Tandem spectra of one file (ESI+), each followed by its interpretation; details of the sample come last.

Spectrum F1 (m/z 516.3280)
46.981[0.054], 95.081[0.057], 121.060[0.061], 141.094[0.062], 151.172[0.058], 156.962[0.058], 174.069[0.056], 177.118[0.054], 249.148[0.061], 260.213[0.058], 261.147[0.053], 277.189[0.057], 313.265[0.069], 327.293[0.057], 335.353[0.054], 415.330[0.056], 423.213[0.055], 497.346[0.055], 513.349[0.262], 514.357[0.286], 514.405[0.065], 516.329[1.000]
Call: Ion formula probably C28H47NNaO6+. This scan alone may not settle the call. RT 7.0 min.

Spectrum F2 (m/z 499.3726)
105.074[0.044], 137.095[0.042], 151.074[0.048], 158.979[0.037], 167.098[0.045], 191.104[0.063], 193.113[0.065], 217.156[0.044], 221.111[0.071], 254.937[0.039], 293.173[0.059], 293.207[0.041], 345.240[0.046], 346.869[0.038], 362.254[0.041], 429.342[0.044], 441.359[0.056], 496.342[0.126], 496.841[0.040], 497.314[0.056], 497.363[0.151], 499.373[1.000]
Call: Ion formula probably C30H52NaO4+. This scan alone may not settle the call. RT 7.4 min.

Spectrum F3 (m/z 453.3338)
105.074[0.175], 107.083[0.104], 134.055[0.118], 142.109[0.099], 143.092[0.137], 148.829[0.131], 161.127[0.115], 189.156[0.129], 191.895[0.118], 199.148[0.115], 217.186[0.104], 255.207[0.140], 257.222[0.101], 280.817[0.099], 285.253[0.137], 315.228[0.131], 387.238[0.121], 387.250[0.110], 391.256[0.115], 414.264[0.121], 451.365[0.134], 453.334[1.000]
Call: Ion formula probably C28H46NaO3+. RT 7.5 min.

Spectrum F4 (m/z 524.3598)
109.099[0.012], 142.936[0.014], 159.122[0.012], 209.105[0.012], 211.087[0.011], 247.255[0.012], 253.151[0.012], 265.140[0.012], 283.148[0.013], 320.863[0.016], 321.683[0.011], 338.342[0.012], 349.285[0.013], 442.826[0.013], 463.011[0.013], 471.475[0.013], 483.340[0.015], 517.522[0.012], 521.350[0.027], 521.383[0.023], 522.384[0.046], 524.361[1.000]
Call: No annotation. RT 7.6 min.

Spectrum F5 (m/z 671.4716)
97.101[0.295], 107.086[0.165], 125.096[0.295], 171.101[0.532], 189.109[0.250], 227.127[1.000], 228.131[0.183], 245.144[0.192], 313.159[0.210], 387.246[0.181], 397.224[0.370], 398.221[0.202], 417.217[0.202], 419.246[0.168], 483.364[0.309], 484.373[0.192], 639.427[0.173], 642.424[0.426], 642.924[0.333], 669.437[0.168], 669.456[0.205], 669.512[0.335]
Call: Composition C37H67O10+; not identified further. This scan alone may not settle the call. Much of the strong signal is not assigned to this ion. RT 7.7 min.

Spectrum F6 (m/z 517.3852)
66.996[0.038], 97.065[0.051] [C6H9O+], 102.958[0.041], 108.937[0.036], 109.062[0.059] [C5H10NaO+], 121.100[0.039], 128.068[0.041], 145.100[0.038], 177.089[0.039], 179.142[0.039], 195.031[0.040], 233.112[0.119], 235.131[0.036], 261.147[1.000], 261.193[0.043], 262.148[0.211], 317.711[0.043], 351.257[0.037], 393.915[0.038], 514.419[0.044], 515.356[0.127], 517.385[0.409] [C30H54NaO5+ precursor]
Call: C30H54NaO5+; most likely C30H54O5 as [M+Na]+. No structure assigned. This scan alone may not settle the call. RT 7.9 min.

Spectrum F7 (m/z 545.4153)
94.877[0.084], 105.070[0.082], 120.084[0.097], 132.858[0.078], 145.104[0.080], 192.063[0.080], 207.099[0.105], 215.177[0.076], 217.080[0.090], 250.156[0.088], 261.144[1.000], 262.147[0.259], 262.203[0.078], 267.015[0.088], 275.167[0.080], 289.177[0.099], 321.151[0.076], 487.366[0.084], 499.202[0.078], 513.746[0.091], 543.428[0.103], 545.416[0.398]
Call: Ion formula probably C32H58NaO5+. This scan alone may not settle the call. RT 8.4 min.

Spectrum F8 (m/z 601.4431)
111.923[0.052], 129.984[0.054], 145.100[0.052], 158.967[0.069], 174.941[0.062], 217.093[0.059], 219.962[0.073], 221.933[0.054], 224.861[0.064], 250.783[0.062], 275.184[0.053] [C14H27O5+], 281.151[0.073], 302.702[0.058], 317.174[1.000] [C19H25O4+], 318.181[0.262] [C19H26O4+•], 320.191[0.068], 345.208[0.070] [C21H29O4+], 365.126[0.056], 431.773[0.065], 459.224[0.056], 599.444[0.108], 601.446[0.272]
Call: Ion formula probably C37H61O6+. This scan alone may not settle the call. RT 8.6 min.

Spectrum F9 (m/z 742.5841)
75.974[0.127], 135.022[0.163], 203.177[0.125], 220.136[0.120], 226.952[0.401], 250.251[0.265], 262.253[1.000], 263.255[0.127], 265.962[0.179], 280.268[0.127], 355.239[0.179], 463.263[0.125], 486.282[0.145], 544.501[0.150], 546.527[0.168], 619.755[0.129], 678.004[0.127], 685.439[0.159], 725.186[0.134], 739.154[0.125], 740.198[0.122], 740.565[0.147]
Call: Probably HexCer 36:2;O3, C42H79NO9, as [M+H]+. RT 8.7 min.

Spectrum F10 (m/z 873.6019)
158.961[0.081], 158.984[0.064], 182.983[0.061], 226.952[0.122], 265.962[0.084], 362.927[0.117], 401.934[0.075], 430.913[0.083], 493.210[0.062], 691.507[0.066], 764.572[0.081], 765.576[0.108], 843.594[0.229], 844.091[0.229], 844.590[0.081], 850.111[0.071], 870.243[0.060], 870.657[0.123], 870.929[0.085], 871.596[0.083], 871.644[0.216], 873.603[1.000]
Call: Mass differences fit CH2O to 843.594. RT 8.8 min.

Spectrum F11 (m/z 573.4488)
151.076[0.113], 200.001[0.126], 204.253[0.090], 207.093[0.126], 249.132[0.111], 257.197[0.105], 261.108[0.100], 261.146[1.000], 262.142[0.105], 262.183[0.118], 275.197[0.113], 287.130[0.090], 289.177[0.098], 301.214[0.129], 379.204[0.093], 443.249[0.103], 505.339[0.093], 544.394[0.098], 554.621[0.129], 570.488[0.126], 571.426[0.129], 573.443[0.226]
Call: Ion formula probably C36H61O5+. This scan alone may not settle the call. Much of the strong signal is not assigned to this ion. RT 9.0 min.

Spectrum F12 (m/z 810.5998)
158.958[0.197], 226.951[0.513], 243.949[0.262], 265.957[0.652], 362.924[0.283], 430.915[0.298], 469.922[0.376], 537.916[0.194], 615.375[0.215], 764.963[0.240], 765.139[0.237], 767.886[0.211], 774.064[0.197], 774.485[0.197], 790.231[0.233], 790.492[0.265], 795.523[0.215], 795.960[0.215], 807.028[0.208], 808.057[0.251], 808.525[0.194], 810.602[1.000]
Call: Ion formula probably C46H85NO8P+. Much of the strong signal is not assigned to this ion. RT 9.0 min.

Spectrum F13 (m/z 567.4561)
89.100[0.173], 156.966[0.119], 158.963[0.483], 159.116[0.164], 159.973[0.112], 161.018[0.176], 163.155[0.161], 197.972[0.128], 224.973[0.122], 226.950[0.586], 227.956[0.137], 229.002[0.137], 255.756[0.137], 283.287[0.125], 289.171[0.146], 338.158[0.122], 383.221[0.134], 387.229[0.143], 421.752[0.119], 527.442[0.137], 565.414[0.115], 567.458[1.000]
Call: Small ions: 163.155 C6H19N4O+, 159.116 C12H15+. RT 9.2 min.

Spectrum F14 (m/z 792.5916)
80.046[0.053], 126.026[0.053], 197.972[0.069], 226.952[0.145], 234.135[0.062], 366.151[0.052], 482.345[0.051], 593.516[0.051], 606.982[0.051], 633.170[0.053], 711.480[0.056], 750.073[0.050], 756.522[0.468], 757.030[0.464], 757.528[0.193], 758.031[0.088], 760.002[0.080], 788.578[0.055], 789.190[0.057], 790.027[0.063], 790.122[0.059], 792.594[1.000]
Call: Ion formula probably C44H83NNaO9+. Another ion of the same compound would help confirm this. Much of the strong signal is not assigned to this ion. RT 9.4 min.

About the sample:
Organism listed for the study: Homo sapiens
Mass spectrometer: maXis
Study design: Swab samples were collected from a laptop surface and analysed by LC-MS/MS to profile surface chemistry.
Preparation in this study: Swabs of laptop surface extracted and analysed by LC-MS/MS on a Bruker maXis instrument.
Material: laptop surface swab
Setting: laptop surface
Data set: laptop v3
